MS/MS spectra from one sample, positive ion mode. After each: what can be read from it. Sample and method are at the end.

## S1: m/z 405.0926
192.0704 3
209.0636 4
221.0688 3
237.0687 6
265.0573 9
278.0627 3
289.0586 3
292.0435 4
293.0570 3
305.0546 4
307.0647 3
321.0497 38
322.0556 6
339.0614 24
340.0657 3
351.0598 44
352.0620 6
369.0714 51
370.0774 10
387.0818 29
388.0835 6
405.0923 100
Precursor loses H2O to 387.0818, 2 H2O to 369.0714, 3 H2O to 351.0598. Formula candidates: C13H22N2NaO9S+ (score 0.11, explains 92%). Observed at 0.5 min.

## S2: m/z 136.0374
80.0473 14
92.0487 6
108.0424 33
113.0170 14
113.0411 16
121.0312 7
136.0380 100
Precursor loses CO to 108.0424. Small ions: 92.0487 C6H6N+. Observed at 0.5 min.

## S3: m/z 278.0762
97.0378 14
113.0692 4
118.0870 4
120.0819 4
124.0370 5
129.0708 4
158.0704 11 C9H8N3+
159.0421 4
171.0038 5 C5H3N2O5+
176.0788 4
186.0654 37 C10H8N3O+ loss of C2H4O4
187.0464 6
199.0316 4
214.0614 63 C11H8N3O2+ loss of CH2O2 + H2O
215.0651 23
242.0554 100 C12H8N3O3+ loss of 2 H2O
243.0599 9
244.0600 4
254.0486 4
260.0682 20
276.0521 6
278.0772 64 C12H12N3O5+ (precursor)
C12H12N3O5+; most likely C12H11N3O5 as [M+H]+. No structure assigned. (p = 0.82). Observed at 0.5 min.

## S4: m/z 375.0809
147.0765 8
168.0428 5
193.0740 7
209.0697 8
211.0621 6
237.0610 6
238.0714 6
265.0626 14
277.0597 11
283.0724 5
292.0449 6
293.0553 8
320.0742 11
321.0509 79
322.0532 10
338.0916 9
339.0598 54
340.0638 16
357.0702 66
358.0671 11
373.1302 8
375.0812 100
Precursor loses H2O to 357.0702, 2 H2O to 339.0598. Formula candidates: C17H15N2O8+ (score 0.44, explains 74%). Observed at 0.6 min.

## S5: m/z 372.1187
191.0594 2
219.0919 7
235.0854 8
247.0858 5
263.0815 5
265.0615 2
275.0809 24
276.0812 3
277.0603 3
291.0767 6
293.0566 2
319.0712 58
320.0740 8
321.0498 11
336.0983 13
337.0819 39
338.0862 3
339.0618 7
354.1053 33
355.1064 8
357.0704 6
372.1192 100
Precursor loses H2O + NH3 to 337.0819, 2 H2O to 336.0983. Formula candidates: C16H20F2N3O3S+ (score 0.27, explains 75%). Observed at 0.6 min.

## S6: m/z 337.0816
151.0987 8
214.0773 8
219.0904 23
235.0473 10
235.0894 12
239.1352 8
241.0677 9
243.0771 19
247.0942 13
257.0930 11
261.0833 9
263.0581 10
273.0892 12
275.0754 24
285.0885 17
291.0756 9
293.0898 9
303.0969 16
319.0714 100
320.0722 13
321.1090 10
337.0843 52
Precursor loses H2O to 319.0714. Formula candidates: C16H15F2N2O2S+ (score 0.72, explains 68%). Top candidate: [M+H]+ of C16H14F2N2O2S. Assuming C16H15F2N2O2S+: fragments: 319.0714 C16H13F2N2OS+, 293.0898 C15H15F2N2S+, 291.0756 C15H13F2N2S+, 261.0833 C14H11F2N2O+, 235.0894 C12H15N2OS+, 219.0904 C15H11N2+. Observed at 0.6 min.

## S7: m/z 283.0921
84.0431 57
84.0803 7 C5H10N+
111.1120 4
130.0486 100 C5H8NO3+
131.0513 6
136.0388 28 C7H6NO2+
147.0651 4 C6H11O4+
154.0481 54
175.0937 5
184.0274 5
188.0346 5 C10H6NO3+ loss of C2H9NO3
197.0203 6
202.0418 5
220.0487 6
237.0903 8
248.0557 30 C12H10NO5+ loss of H2O + NH3
249.0584 7
255.7747 5
257.0279 4
266.0647 34 C12H12NO6+ loss of NH3
281.1764 5
283.0930 75 C12H15N2O6+ (precursor)
C12H15N2O6+; most likely C12H14N2O6 as [M+H]+. No structure assigned. (p = 0.96). Observed at 0.6 min.
Chance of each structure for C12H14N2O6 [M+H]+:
  NC(CCC(=O)Nc1ccc(O)c(C(=O)O)c1)C(=O)O (0.06)
  NC(CCC(=O)Nc1cc(C(=O)O)ccc1O)C(=O)O (in silico) (0.04)
  something else (0.90)

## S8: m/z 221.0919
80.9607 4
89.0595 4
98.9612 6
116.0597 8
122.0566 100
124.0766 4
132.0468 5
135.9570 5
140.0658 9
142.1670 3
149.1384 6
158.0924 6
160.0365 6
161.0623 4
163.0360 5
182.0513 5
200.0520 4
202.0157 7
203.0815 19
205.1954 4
Tentative composition C11H13N2O3+. This ion alone may not settle the call. Some main peaks are unassigned, so the spectrum may be mixed. Observed at 0.7 min.

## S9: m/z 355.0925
122.0303 6
136.0775 4
156.0732 4
156.9861 9
160.0396 4 C9H6NO2+
166.0820 5
179.0022 6
189.0870 6
194.0124 4
219.0935 6
275.0789 24 C14H13NO5+•
276.0781 5
319.0726 60 C18H11N2O4+ loss of 2 H2O
320.0786 19
321.0532 8
328.0231 5
336.9655 6
337.0811 100 C18H13N2O5+ loss of H2O
338.0727 5
348.0660 4
353.0330 4
355.0921 43 C18H15N2O6+ (precursor)
Tentative composition C18H15N2O6+. (p = 0.54). Observed at 0.7 min.

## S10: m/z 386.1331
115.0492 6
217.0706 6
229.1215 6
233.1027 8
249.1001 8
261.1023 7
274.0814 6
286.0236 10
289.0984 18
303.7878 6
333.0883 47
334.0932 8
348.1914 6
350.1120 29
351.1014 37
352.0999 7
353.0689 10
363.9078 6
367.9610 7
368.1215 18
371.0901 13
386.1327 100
Precursor loses H2O to 368.1215, 2 H2O to 350.1120. Small ions: 115.0492 C4H7N2O2+. Observed at 0.7 min.

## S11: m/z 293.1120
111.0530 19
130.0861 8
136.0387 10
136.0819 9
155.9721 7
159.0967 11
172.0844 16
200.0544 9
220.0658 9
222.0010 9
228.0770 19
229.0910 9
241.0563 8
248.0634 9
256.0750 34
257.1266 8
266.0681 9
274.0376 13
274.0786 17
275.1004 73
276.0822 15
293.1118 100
Tentative composition C14H17N2O5+. A better scan would help confirm this. Observed at 0.9 min.

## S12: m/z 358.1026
177.0054 5
214.0845 8 C13H12NO2+
223.1374 6
224.0287 7 C8H6N3O5+
237.9978 6
249.0620 6 C12H11NO5+•
265.0597 23 C15H9N2O3+ loss of C2H7NO3
272.0961 7
280.1055 6
293.0565 40 C16H9N2O4+ loss of CH7NO2
307.0327 7
322.0830 60 C17H12N3O4+ loss of 2 H2O
322.1201 6
323.0397 7
323.0769 28
328.0324 8
340.0918 47 C17H14N3O5+ loss of H2O
341.0376 9
341.0684 11
341.0958 7
342.0765 9
358.1044 100 C17H16N3O6+ (precursor)
Tentative composition C17H16N3O6+. (p = 0.65). Observed at 0.9 min.

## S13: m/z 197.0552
89.0566 4
108.0430 4
118.9169 4
120.0716 4
133.0892 6
134.0871 4
136.0376 26
137.0353 7 C6H5N2O2+ loss of C2H4O2
147.0491 6
151.0056 4
153.0359 3
154.0531 3
162.0160 3
169.0823 4
174.9833 4
178.0476 4
179.0444 98 C8H7N2O3+ loss of H2O
180.0266 5
180.0474 4
197.0548 100 C8H9N2O4+ (precursor)
C8H9N2O4+; most likely C8H8N2O4 as [M+H]+. No structure assigned. A better scan would help confirm this. (p = 0.81). Observed at 1.0 min.

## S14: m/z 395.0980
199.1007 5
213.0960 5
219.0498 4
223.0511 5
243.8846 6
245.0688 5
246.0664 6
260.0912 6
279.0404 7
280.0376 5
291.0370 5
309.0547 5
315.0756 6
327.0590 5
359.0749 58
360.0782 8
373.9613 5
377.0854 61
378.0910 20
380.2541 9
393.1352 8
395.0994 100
Precursor loses H2O to 377.0854, 2 H2O to 359.0749. Formula candidates: C19H18ClF2N2O3+ (score 0.51, explains 78%); C18H18F2N2O4P+ (score 0.48, explains 78%). Top candidate: [M+H]+ of C19H17ClF2N2O3. Assuming C19H18ClF2N2O3+: main product ions: 377.0854 C19H16ClF2N2O2+, 359.0749 C19H14ClF2N2O+, 291.0370 C16H10ClF2O+, 246.0664 C14H13ClNO+, 219.0498 C9H10ClF2N2+. Observed at 1.2 min.

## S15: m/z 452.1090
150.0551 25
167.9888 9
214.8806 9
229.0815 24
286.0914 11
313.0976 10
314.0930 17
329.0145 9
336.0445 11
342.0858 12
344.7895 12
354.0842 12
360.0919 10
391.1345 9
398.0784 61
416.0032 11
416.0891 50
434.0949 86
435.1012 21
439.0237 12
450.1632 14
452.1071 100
Precursor loses 2 H2O to 416.0891, 3 H2O to 398.0784. Formula candidates: C22H18N3O8+ (score 0.33, explains 71%). Observed at 1.3 min.

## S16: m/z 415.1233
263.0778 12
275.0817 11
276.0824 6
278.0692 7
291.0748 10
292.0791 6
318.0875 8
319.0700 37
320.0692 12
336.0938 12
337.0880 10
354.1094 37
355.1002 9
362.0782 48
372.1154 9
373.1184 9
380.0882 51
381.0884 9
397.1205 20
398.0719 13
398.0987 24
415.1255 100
Precursor loses HNCO to 372.1154, C2H4O2 to 355.1002. Formula candidates: C19H19N4O7+ (score 0.23, explains 70%). Observed at 1.4 min.

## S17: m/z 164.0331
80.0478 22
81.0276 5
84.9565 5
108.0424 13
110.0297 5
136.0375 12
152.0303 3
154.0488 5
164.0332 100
Tentative composition C8H6NO3+. This ion alone may not settle the call. Observed at 1.5 min.

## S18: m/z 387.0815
179.0608 4
207.0513 6
219.0552 5
235.0520 5
261.0603 4
263.0453 27
277.0621 6
289.0583 14
290.0338 3
291.0390 29
292.0456 6 C13H10NO7+ loss of C5H5NO
295.0736 3
307.0753 3
309.0476 7
333.0504 21
334.0514 5
351.0603 87 C18H11N2O6+ loss of 2 H2O
352.0606 9
369.0707 99 C18H13N2O7+ loss of H2O
370.0726 18
371.0780 4
387.0818 100 C18H15N2O8+ (precursor)
C18H15N2O8+; most likely C18H14N2O8 as [M+H]+. No structure assigned. A better scan would help confirm this. (p = 0.76). Observed at 1.7 min.

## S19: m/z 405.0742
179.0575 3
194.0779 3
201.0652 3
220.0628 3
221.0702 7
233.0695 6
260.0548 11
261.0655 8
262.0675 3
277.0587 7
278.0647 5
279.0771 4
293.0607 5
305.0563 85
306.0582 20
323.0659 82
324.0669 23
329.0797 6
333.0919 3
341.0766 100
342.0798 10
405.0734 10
Formula candidates: C18H17N2O7S+ (score 0.23, explains 94%). Observed at 1.7 min.

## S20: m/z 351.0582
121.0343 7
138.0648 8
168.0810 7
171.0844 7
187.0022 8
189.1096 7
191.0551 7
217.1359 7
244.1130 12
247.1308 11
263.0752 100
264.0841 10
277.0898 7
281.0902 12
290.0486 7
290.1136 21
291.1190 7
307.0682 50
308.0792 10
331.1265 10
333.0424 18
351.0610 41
The ion is C16H12N2NaO6+. This ion alone may not settle the call. Some main peaks are unassigned, so the spectrum may be mixed. Observed at 1.7 min.

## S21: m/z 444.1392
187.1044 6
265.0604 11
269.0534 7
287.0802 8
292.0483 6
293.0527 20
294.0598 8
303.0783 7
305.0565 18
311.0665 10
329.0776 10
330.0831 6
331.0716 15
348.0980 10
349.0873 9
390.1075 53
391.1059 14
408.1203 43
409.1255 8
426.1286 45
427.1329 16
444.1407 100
Precursor loses H2O to 426.1286, 3 H2O to 390.1075. Observed at 1.8 min.

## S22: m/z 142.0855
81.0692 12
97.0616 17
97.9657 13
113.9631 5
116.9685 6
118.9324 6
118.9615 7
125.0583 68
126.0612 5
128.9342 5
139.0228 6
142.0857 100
Tentative composition C7H12NO2+. A better scan would help confirm this. Observed at 1.8 min.

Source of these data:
Organism: Homo sapiens
Mass spectrometer: maXis
Study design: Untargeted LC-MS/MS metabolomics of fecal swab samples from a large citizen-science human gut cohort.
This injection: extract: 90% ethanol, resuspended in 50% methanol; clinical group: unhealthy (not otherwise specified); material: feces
Data set: AmericanGut3K dataset
Keywords: Fecal
Accession: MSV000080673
